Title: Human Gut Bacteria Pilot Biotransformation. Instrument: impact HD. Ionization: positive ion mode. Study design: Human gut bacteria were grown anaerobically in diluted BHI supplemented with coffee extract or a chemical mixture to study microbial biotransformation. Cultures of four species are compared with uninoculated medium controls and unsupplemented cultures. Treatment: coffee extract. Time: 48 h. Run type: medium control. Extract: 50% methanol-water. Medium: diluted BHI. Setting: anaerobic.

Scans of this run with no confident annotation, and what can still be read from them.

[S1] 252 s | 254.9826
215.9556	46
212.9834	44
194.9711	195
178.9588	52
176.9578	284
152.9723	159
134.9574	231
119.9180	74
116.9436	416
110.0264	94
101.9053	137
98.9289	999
Reads as inorganic or metal-containing ion.

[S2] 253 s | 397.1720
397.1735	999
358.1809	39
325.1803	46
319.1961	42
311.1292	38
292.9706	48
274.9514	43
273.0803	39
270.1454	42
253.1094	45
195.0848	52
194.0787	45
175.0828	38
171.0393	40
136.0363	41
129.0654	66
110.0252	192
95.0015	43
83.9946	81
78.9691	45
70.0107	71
Low-mass fragments fit 171.0393 C6H7N2O4+.

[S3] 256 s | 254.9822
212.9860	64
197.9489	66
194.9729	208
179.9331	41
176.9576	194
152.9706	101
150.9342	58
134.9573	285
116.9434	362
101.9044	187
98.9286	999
Reads as inorganic or metal-containing ion.

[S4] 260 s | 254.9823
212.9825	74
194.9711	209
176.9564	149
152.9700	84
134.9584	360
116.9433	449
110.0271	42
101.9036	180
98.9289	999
Reads as inorganic or metal-containing ion.

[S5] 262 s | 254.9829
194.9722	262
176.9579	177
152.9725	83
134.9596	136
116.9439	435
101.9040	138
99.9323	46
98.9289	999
Reads as inorganic or metal-containing ion.

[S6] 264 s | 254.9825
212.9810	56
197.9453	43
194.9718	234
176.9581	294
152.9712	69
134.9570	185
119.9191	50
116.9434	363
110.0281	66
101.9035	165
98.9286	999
Reads as inorganic or metal-containing ion.

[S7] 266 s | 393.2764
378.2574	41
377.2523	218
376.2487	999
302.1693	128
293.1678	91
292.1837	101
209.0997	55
Neutral losses: NH3 to 376.2487. Tentative formulas, best first: C22H37N2O4+ 0.78. Top candidate: [M+H]+ of C22H36N2O4.

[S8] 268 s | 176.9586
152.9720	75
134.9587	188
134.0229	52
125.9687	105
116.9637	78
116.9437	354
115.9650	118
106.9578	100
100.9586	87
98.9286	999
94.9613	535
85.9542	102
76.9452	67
Reads as inorganic or metal-containing ion.

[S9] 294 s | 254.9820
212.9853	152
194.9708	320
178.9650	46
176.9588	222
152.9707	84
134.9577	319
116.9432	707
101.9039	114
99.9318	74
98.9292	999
Reads as inorganic or metal-containing ion.

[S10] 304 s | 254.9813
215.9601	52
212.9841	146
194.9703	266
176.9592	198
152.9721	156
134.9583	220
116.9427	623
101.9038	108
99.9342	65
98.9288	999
Reads as inorganic or metal-containing ion.

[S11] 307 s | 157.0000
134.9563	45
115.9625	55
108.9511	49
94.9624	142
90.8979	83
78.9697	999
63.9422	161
Reads as inorganic or metal-containing ion.

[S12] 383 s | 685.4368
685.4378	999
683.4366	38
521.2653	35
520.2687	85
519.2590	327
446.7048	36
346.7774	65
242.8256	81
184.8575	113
Ion formula probably C42H63NaO4P+. Another ion of the same compound would help confirm this.

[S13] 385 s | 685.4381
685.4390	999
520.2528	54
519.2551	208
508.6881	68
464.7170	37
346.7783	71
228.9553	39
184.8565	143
Ion formula probably C42H63NaO4P+. Another ion of the same compound would help confirm this.

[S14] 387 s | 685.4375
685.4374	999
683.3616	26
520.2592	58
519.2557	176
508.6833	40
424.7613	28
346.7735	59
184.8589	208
Ion formula probably C42H63NaO4P+. Another ion of the same compound would help confirm this.

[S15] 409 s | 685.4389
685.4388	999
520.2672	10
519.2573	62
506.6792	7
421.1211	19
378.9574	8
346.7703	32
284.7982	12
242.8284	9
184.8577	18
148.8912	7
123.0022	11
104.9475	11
Ion formula probably C42H63NaO4P+. Another ion of the same compound would help confirm this.
